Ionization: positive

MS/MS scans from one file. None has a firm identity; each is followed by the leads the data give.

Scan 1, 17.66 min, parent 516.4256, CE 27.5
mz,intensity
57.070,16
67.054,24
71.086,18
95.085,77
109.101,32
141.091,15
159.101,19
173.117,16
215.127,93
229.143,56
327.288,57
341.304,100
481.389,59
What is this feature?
Best ion formula, uncertain: C29H58NO6+.
Peaks:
- 57.070 C4H9+
- 67.054 C5H7+
- 71.086 C5H11+
- 95.085 C7H11+
- 109.101 C8H13+
- 141.091 C8H13O2+
- 159.101 C8H15O3+
- 173.117 C9H17O3+
- 215.127 C11H19O4+
- 229.143 C12H21O4+
- 327.288 C20H39O3+
- 341.304 C21H41O3+
- 481.389 C29H53O5+

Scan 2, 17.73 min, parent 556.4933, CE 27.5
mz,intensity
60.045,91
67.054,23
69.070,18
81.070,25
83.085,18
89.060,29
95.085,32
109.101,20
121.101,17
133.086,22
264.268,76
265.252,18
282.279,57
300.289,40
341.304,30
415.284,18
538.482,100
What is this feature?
A weak lead: Cer 33:1;O4, C33H65NO5, [M+H]+.
Peaks:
- 60.045 C2H6NO+
- 67.054 C5H7+
- 69.070 C5H9+
- 81.070 C6H9+
- 83.085 C6H11+
- 95.085 C7H11+
- 109.101 C8H13+
- 264.268 C18H34N+
- 265.252 C18H33O+
- 282.279 C18H36NO+
- 300.289 C18H38NO2+
- 341.304 C21H41O3+
- 538.482 C33H64NO4+

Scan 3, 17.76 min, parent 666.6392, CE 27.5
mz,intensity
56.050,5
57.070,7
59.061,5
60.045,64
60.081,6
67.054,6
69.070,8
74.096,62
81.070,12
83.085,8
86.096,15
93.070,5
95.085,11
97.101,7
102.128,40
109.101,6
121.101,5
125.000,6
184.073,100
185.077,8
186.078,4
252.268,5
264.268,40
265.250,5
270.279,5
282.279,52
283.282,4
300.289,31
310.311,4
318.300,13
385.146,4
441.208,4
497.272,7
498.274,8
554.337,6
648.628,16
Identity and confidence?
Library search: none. No confident formula. Mass differences fit H2O to 648.628. Small ions: 109.101 C8H13+, 102.128 C6H16N+, 97.101 C7H13+, 95.085 C7H11+, 86.096 C5H12N+, 83.085 C6H11+, 81.070 C6H9+, 74.096 C4H12N+, 69.070 C5H9+, 67.054 C5H7+, 60.081 C3H10N+, 60.045 C2H6NO+, 59.061 C2H7N2+, 57.070 C4H9+, 56.050 C3H6N+.
